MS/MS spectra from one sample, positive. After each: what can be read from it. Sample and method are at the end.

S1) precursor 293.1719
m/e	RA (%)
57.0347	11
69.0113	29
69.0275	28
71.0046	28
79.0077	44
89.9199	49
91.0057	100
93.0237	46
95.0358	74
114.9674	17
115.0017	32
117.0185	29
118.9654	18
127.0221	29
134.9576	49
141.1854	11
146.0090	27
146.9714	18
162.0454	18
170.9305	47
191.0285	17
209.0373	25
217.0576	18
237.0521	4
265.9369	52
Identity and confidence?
By mass alone: 115.0017 C4H3O4+, 57.0347 C3H5O+. Observed at 1.6 min.

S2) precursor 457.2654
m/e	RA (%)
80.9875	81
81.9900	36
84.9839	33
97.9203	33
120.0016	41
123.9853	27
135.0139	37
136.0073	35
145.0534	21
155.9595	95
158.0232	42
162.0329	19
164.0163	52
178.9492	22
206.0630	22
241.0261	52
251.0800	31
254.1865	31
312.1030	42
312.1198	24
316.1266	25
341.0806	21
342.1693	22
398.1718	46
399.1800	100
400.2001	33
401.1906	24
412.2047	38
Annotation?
Mass differences fit C2H7N to 412.2047, C8H13NO5 to 254.1865. Observed at 1.6 min.

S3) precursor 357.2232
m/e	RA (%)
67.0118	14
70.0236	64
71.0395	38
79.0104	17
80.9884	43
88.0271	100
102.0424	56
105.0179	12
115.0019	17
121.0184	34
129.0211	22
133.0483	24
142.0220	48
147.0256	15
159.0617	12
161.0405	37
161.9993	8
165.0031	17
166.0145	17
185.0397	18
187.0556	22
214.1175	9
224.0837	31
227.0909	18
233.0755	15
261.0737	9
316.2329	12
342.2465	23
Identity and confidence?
By mass alone: 115.0019 C4H3O4+, 105.0179 C3H5O4+. Observed at 1.6 min.

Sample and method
Organism or sample type: Antarctic bacteria
Mass spectrometer: Agilent QTOF
Treatment: sodium nitroprusside (SNP)
Medium: ISP4
Title: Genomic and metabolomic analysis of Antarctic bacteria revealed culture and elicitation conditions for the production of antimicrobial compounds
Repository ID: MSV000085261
